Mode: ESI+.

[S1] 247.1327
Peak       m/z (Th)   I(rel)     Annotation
1          247.133    865        C15H19O3+ (precursor)
2          229.123    306        C15H17O2+ loss of H2O
3          217.122    237        C14H17O2+ loss of CH2O
4          211.112    255        C15H15O+ loss of 2 H2O
5          201.127    246        C14H17O+ loss of CH2O2
6          199.112    637        C14H15O+ loss of CH4O2
7          189.091    223        C12H13O2+ loss of C3H6O
8          187.112    246        C13H15O+ loss of C2H4O2
9          183.117    206        C14H15+ loss of CH2O2 + H2O
10         173.132    181        C13H17+ loss of C2H2O3
11         172.133    214
12         159.116    215        C12H15+ loss of C3H4O3
13         159.080    347        C11H11O+ loss of C4H8O2
14         154.122    390
15         145.101    297        C11H13+ loss of C4H6O3
16         131.085    189        C10H11+ loss of C5H8O3
17         124.087    433
18         123.080    371        C8H11O+ loss of C7H8O2
19         119.085    262        C9H11+ loss of C6H8O3
20         115.050    269
21         105.070    209        C8H9+ loss of C7H10O3
22         95.085     195        C7H11+ loss of C8H8O3
23         95.049     418        C6H7O+ loss of C9H12O2
24         87.044     211
25         85.040     829
26         83.085     211        C6H11+ loss of C9H8O3
27         72.044     1000
28         60.045     290
Result: Ion formula C15H19O3+; adduct and structure open. (p = 1.00). Retention time: 2.7 min.

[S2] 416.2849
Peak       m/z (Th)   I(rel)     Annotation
1          416.285    238        C18H42NO9+ (precursor)
2          372.231    90
3          371.227    728        C16H35O9+ loss of C2H7N
4          327.201    50         C14H31O8+ loss of C4H11NO
5          283.175    57         C12H27O7+ loss of C6H15NO2
6          265.163    16
7          239.148    24
8          221.138    57         C10H21O5+ loss of C8H21NO4
9          195.123    11
10         178.116    17
11         177.112    328
12         175.096    12
13         134.089    30
14         133.086    807
15         131.070    20
16         107.070    11
17         90.063     20
18         89.060     1000       C4H9O2+
19         87.044     39
20         73.065     10
Result: Likely formula C18H38O9 ([M+NH4]+, ion C18H42NO9+). Likely class: Organooxygen compounds. (p = 0.84). Retention time: 2.7 min.
Chance of each structure for C18H38O9 [M+NH4]+: 3,6,9,12,15,18,21,24-octaoxahexacosan-1-ol, CCOCCOCCOCCOCCOCCOCCOCCOCCO: 41%; other: 59%

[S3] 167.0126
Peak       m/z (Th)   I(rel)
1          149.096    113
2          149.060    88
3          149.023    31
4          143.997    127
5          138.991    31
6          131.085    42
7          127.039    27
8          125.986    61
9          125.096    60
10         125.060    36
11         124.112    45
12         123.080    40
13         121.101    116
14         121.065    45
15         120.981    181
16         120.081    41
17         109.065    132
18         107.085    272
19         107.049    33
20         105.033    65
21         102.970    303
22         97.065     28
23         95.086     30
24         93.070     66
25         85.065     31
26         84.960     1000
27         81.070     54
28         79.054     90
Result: Likely calcium adduct ion: CaC5H7N2O2+. (p = 0.54). Retention time: 2.7 min.

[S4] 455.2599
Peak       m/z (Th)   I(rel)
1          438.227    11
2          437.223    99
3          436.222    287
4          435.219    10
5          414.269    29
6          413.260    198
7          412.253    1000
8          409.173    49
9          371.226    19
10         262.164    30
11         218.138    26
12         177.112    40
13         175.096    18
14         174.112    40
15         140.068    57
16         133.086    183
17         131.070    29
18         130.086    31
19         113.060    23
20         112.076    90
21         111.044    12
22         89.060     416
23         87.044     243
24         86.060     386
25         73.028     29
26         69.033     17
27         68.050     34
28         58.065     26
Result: Precursor loses HNCO to 412.253. Small ions: 112.076 C6H10NO+, 89.060 C4H9O2+, 87.044 C4H7O2+, 86.060 C4H8NO+. Often a marker: 89.060 (polyethylene glycol unit); isomers are possible. Tentative formulas, best first: C19H39N2O10+ (score 0.10, explains 77%). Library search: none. Retention time: 2.7 min.

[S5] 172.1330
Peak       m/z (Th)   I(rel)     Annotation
1          172.133    408        C9H18NO2+ (precursor)
2          155.126    63
3          154.122    1000       C9H16NO+ loss of H2O
4          150.014    477
5          148.977    199
6          137.096    99         C9H13O+ loss of H2O + NH3
7          137.060    36
8          136.112    48         C9H14N+ loss of 2 H2O
9          132.003    58
10         131.049    34
11         130.966    62
12         125.961    41
13         122.019    178
14         119.085    77         C9H11+ loss of 2 H2O + NH3
15         111.117    41         C8H15+ loss of CH3NO2
16         111.080    30
17         109.101    427        C8H13+ loss of CH5NO2
18         107.950    28
19         95.085     86         C7H11+ loss of C2H7NO2
20         93.070     44         C7H9+ loss of C2H9NO2
21         91.054     42         C7H7+ loss of C2H11NO2
22         89.071     111
23         83.085     33
24         81.070     35
25         72.044     72         C3H6NO+ loss of C6H12O
26         69.070     117        C5H9+ loss of C4H9NO2
27         67.054     140        C5H7+ loss of C4H11NO2
28         56.050     225        C3H6N+ loss of C6H12O2
Result: Likely formula C9H17NO2 ([M+H]+, ion C9H18NO2+). (p = 0.79). Retention time: 2.8 min.

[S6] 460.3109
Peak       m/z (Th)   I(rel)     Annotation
1          460.311    235        C20H46NO10+ (precursor)
2          416.257    76
3          415.253    501        C18H39O10+ loss of C2H7N
4          371.227    41         C16H35O9+ loss of C4H11NO
5          327.201    42         C14H31O8+ loss of C6H15NO2
6          309.189    18
7          283.175    26
8          265.164    18
9          239.149    20
10         221.138    69         C10H21O5+
11         178.115    20
12         177.112    321
13         175.097    21
14         134.089    28
15         133.086    832
16         131.070    25
17         107.070    20
18         90.063     26
19         89.060     1000       C4H9O2+
20         87.044     54         C4H7O2+
21         73.065     15
Result: Tentatively PEG-10EO, CCOCCOCCOCCOCCOCCOCCOCCOCCOCCO (C20H42O10, [M+NH4]+). Likely class: Organooxygen compounds. (p = 0.55). Retention time: 2.8 min.
Chance of each structure for C20H42O10 [M+NH4]+: PEG-10EO, CCOCCOCCOCCOCCOCCOCCOCCOCCOCCO: 55%; other: 45%

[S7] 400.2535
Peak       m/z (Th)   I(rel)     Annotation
1          400.254    771        C17H38NO9+ (precursor)
2          356.200    52
3          355.196    410        C15H31O9+ loss of C2H7N
4          340.145    88
5          339.140    11
6          328.204    104
7          327.201    1000       C14H31O8+ loss of C3H7NO
8          283.175    82         C12H27O7+ loss of C5H11NO2
9          249.134    44
10         239.149    70         C10H23O6+ loss of C7H15NO3
11         221.138    54         C10H21O5+ loss of C7H17NO4
12         205.107    89         C9H17O5+ loss of C8H21NO4
13         199.074    13
14         195.123    23
15         178.115    23
16         177.112    312
17         161.081    26
18         134.089    39
19         133.086    868
20         131.070    11
21         117.054    11
22         107.070    11
23         101.060    54         C5H9O2+
24         90.063     24
25         89.060     890        C4H9O2+
26         87.044     34
27         73.028     594        C3H5O2+
28         57.070     22
Result: Tentative composition C17H38NO9+. (p = 0.62). Retention time: 2.8 min.
Chance of each structure for C17H34O9 [M+NH4]+: CCOC(=O)CCOCCOCCOCCOCCOCCOCCO: 46%; other: 54%

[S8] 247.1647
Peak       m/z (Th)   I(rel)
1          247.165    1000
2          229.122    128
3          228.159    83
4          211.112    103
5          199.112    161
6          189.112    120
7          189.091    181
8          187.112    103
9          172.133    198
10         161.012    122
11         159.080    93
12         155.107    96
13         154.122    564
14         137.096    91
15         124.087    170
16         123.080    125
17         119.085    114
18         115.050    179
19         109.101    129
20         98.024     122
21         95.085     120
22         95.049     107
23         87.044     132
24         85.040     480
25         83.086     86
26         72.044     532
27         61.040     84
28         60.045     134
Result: Precursor loses C2H5NO2 to 172.133. Small ions: 172.133 C9H18NO2+, 155.107 C9H15O2+, 154.122 C9H16NO+, 124.087 C6H10N3+, 115.050 C4H7N2O2+, 109.101 C8H13+, 95.085 C7H11+, 95.049 C6H7O+, 87.044 C4H7O2+, 85.040 C3H5N2O+, 83.086 C6H11+, 72.044 C3H6NO+, 60.045 C2H6NO+. Tentative formulas, best first: C11H23N2O4+ (score 0.24, explains 73%). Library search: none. Retention time: 2.8 min.

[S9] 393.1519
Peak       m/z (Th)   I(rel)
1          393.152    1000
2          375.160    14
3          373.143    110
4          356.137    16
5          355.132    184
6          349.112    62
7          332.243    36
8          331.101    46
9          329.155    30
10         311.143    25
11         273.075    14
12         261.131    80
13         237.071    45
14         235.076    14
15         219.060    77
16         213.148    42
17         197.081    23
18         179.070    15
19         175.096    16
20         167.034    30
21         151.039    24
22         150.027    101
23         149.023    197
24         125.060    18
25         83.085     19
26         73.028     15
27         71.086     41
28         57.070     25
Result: Tentative composition C15H30KO9+. This ion alone may not settle the call. Retention time: 2.8 min.

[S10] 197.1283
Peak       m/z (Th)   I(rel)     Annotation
1          197.130    196        C10H17N2O2+ (precursor)
2          179.106    61
3          179.070    73
4          174.985    109
5          174.072    188
6          165.055    59
7          154.122    580        C9H16NO+ loss of HNCO
8          152.059    123
9          151.112    37
10         151.039    102
11         145.057    40
12         139.051    70
13         138.099    57
14         137.096    1000       C9H13O+ loss of CH4N2O
15         137.060    119        C8H9O2+ loss of C2H8N2
16         133.101    41
17         125.060    54         C7H9O2+ loss of C3H8N2
18         119.085    58         C9H11+ loss of CH6N2O2
19         109.101    209        C8H13+ loss of C2H4N2O2
20         109.065    72         C7H9O+ loss of C3H8N2O
21         95.085     64         C7H11+ loss of C3H6N2O2
22         93.070     44         C7H9+ loss of C3H8N2O2
23         91.054     71         C7H7+ loss of C3H10N2O2
24         81.070     41         C6H9+ loss of C4H8N2O2
25         73.028     70         C3H5O2+ loss of C7H12N2
26         69.070     37
27         67.054     121        C5H7+ loss of C5H10N2O2
28         56.049     69         C3H6N+ loss of C7H11NO2
Result: Likely formula C10H16N2O2 ([M+H]+, ion C10H17N2O2+). (p = 0.81). Retention time: 2.8 min.

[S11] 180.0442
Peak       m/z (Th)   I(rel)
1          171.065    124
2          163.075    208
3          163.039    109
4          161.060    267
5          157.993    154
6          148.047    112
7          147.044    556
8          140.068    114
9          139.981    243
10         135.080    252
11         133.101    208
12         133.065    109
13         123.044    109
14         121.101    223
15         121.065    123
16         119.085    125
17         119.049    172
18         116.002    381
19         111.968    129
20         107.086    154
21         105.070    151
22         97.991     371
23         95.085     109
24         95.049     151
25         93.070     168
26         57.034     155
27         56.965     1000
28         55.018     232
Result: Small ions: 105.070 C8H9+, 57.034 C3H5O+, 55.018 C3H3O+. Formula: undetermined. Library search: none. Retention time: 2.9 min.

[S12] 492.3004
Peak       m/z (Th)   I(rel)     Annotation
1          492.307    11
2          439.254    57         C20H39O10+ loss of 2 H2O + NH3
3          351.202    15
4          295.132    24
5          263.150    17
6          245.138    18
7          219.122    35
8          201.112    22
9          181.086    18
10         177.112    44
11         175.096    65         C8H15O4+
12         157.086    46         C8H13O3+
13         133.086    170
14         131.070    117        C6H11O3+
15         117.091    27
16         113.060    163        C6H9O2+
17         103.039    10
18         97.065     11
19         95.049     42         C6H7O+
20         89.060     263        C4H9O2+
21         88.047     18
22         87.044     1000       C4H7O2+
23         73.065     30
24         73.028     52         C3H5O2+
25         69.033     24
26         59.049     22
Result: Tentatively OCCOCCOCCOCCOCCOOCCOCCOCCOCCOCCO or a related isomer (C20H42O12, [M+NH4]+). Likely class: Organooxygen compounds. (p = 0.52). Retention time: 2.9 min.
Chance of each structure for C20H42O12 [M+NH4]+: OCCOCCOCCOCCOCCOOCCOCCOCCOCCOCCO: 20%; other: 80%

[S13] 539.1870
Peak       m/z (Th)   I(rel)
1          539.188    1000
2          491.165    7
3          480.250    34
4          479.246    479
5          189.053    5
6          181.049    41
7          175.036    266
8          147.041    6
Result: Likely formula C27H32O10 ([M+Na]+, ion C27H32NaO10+). Retention time: 2.9 min.

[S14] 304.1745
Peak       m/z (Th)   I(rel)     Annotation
1          276.102    14
2          269.138    13
3          251.128    18
4          231.054    16
5          216.131    52
6          215.128    802        C11H19O4+ loss of C3H7NO2
7          189.112    12
8          175.097    11
9          153.091    13
10         151.039    12
11         149.096    17
12         147.044    14
13         139.039    46         C7H7O3+ loss of C7H19NO3
14         138.063    12
15         137.060    92         C8H9O2+ loss of C6H17NO4
16         125.096    40         C8H13O+ loss of C6H13NO5
17         125.060    13
18         121.101    16
19         114.063    34
20         113.060    1000       C6H9O2+ loss of C8H17NO4
21         109.065    12
22         107.085    15
23         99.044     18
24         97.101     27
25         97.065     13
26         83.086     14
27         81.070     12
28         69.033     31
Result: Tentative composition C14H26NO6+. This scan alone may not settle the call. (p = 0.80). Retention time: 2.9 min.

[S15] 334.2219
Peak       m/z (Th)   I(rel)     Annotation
1          334.222    399        C16H32NO6+ (precursor)
2          292.152    13
3          275.124    15
4          272.186    10
5          216.131    67
6          215.128    1000       C11H19O4+ loss of C5H13NO2
7          189.112    11
8          125.096    41         C8H13O+
9          107.085    19
10         99.044     14
11         97.101     32
12         83.085     14
Result: Tentative composition C16H32NO6+. This scan alone may not settle the call. (p = 0.82). Retention time: 2.9 min.

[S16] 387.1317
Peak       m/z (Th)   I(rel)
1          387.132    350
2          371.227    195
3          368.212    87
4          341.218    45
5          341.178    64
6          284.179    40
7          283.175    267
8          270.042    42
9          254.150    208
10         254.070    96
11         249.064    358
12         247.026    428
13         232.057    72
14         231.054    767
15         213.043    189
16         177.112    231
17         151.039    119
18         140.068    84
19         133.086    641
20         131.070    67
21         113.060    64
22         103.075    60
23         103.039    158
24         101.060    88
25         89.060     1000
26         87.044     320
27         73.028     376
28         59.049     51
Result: Small ions: 131.070 C6H11O3+, 113.060 C6H9O2+, 103.075 C5H11O2+, 103.039 C4H7O3+, 101.060 C5H9O2+, 89.060 C4H9O2+, 87.044 C4H7O2+, 73.028 C3H5O2+, 59.049 C3H7O+. Often a marker: 89.060 (polyethylene glycol unit); isomers are possible. Formula: undetermined. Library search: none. Retention time: 2.9 min.

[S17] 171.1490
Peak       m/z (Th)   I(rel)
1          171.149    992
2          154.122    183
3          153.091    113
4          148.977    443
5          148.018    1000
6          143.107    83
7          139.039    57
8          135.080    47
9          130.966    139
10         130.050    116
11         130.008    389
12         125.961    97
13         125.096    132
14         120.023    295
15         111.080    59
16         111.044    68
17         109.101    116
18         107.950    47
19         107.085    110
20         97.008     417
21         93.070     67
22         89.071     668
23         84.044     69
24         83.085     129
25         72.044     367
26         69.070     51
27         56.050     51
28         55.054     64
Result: Ion formula C9H19N2O+; adduct and structure open. This scan alone may not settle the call. Retention time: 2.9 min.

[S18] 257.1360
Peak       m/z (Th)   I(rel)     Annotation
1          257.136    1000       C11H22NaO5+ (precursor)
2          248.109    36
3          239.166    43
4          239.128    40
5          235.075    188
6          221.153    57
7          221.117    41
8          181.122    37         C11H17O2+ loss of H5NaO3
9          179.107    41         C11H15O2+ loss of H7NaO3
10         160.045    35
11         141.091    53         C8H13O2+ loss of C3H9NaO3
12         140.068    122
13         138.032    50
14         125.096    39         C8H13O+ loss of C3H9NaO4
15         123.116    42         C9H15+ loss of C2H7NaO5
16         123.081    42         C8H11O+ loss of C3H11NaO4
17         121.101    39         C9H13+ loss of C2H9NaO5
18         111.080    427        C7H11O+ loss of C4H11NaO4
19         102.091    39
20         99.044     64         C5H7O2+ loss of C6H15NaO3
21         97.065     37         C6H9O+ loss of C5H13NaO4
22         95.085     64         C7H11+ loss of C4H11NaO5
23         95.049     42         C6H7O+ loss of C5H15NaO4
24         93.070     39         C7H9+ loss of C4H13NaO5
25         89.059     40         C4H9O2+ loss of C7H13NaO3
26         85.065     44         C5H9O+ loss of C6H13NaO4
27         81.070     55         C6H9+ loss of C5H13NaO5
28         71.049     37         C4H7O+ loss of C7H15NaO4
Result: Tentatively the lipid MG 8:0;O (C11H22O5, [M+Na]+). This ion alone may not settle the call. (p = 0.66). Retention time: 2.9 min.

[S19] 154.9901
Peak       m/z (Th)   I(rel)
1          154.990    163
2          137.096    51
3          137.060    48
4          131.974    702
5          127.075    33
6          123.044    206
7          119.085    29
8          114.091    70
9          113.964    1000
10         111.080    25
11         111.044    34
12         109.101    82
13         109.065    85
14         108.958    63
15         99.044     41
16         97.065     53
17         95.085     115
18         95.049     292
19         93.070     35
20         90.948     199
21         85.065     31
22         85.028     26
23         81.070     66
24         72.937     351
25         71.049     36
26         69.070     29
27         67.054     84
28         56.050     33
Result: Likely iron adduct ion: FeC4H7N2O+. (p = 0.89). Retention time: 2.9 min.

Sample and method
Source given for the study: built environment
Mass spectrometer: Q Exactive
Study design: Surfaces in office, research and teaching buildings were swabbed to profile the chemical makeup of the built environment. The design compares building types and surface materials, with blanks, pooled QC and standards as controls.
Extract: 50% ethanol
Surface location: building_door_handle
Material: metal surface swab
Method: C18 positive ESI Q Exactive Plus
Setting: research building
Project: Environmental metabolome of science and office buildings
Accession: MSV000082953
